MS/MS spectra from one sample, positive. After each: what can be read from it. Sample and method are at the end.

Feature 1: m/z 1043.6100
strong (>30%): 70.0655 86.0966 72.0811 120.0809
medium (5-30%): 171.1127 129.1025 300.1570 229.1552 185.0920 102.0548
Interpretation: Ion C49H80N13O12+, likely [M+H]+ of C49H79N13O12; structure open. What was isolated is the M+1 isotope of that ion. Estimated probability 0.71. tR 198 s.

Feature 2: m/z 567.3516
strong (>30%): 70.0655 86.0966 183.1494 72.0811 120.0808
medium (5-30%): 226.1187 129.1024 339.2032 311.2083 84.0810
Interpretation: Best ion formula, uncertain: C27H47N6O7+. This ion alone may not settle the call. Estimated probability 0.75. tR 179 s.
Peaks:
  339.2032 C16H27N4O4+
  311.2083 C15H27N4O3+
  226.1187 C10H16N3O3+
  183.1494 C10H19N2O+
  120.0808 C8H10N+
  86.0966 C5H12N+
  84.0810 C5H10N+
  72.0811 C4H10N+
  70.0655 C4H8N+

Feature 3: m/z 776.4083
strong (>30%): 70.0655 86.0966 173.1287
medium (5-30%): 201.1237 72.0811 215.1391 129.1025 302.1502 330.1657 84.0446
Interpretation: Small ions: 173.1287 C8H17N2O2+, 86.0966 C5H12N+, 84.0446 C4H6NO+, 72.0811 C4H10N+, 70.0655 C4H8N+. Possible markers: 86.0966 (leucine or isoleucine immonium), 84.0446 (glutamate or glutamine fragment), 70.0655 (proline immonium). No formula scored well. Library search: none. tR 193 s.

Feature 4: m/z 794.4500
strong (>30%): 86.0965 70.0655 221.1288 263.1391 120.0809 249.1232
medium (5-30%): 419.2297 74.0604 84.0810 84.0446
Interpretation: Small ions: 120.0809 C8H10N+, 86.0965 C5H12N+, 84.0810 C5H10N+, 84.0446 C4H6NO+, 74.0604 C3H8NO+, 70.0655 C4H8N+. Possible markers: 120.0809 (phenylalanine immonium), 86.0965 (leucine or isoleucine immonium), 84.0810 (lysine or pipecolate immonium). No formula scored well. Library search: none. tR 250 s.

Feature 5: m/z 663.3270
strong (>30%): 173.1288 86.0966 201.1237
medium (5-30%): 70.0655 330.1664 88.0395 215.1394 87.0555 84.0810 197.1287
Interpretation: Small ions: 173.1288 C8H17N2O2+, 88.0395 C3H6NO2+, 87.0555 C3H7N2O+, 86.0966 C5H12N+, 84.0810 C5H10N+, 70.0655 C4H8N+. Possible markers: 86.0966 (leucine or isoleucine immonium), 70.0655 (proline immonium). Ranked ion formulas (unconfirmed): C37H47N2O9+ (93% of fragment height). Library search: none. tR 141 s.

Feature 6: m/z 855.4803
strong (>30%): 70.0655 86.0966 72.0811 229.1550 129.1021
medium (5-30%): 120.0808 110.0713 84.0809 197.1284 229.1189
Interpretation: Small ions: 120.0808 C8H10N+, 110.0713 C5H8N3+, 86.0966 C5H12N+, 84.0809 C5H10N+, 72.0811 C4H10N+, 70.0655 C4H8N+. Possible markers: 86.0966 (leucine or isoleucine immonium), 70.0655 (proline immonium). No formula scored well. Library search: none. tR 216 s.

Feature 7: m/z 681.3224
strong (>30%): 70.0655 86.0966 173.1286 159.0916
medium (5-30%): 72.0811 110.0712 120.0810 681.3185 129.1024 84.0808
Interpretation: Best ion formula, uncertain: C32H46N6NaO9+. This ion alone may not settle the call. Estimated probability 0.59. tR 192 s.
Peaks:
  681.3185 precursor
  173.1286 C8H17N2O2+
  159.0916 C10H11N2+
  120.0810 C8H10N+
  110.0712 C5H8N3+
  86.0966 C5H12N+
  84.0808 C5H10N+
  72.0811 C4H10N+
  70.0655 C4H8N+

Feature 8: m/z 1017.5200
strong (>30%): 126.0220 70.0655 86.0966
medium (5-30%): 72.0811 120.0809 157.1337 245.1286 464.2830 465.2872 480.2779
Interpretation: Small ions: 157.1337 C8H17N2O+, 120.0809 C8H10N+, 86.0966 C5H12N+, 72.0811 C4H10N+, 70.0655 C4H8N+. Possible markers: 120.0809 (phenylalanine immonium), 86.0966 (leucine or isoleucine immonium), 70.0655 (proline immonium). No formula scored well. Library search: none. tR 231 s.

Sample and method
Sample origin: Mus musculus
MS platform: Q Exactive
Run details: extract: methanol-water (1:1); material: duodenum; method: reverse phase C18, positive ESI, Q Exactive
Title: ABX 3D Mouse Plates 1-16
Repository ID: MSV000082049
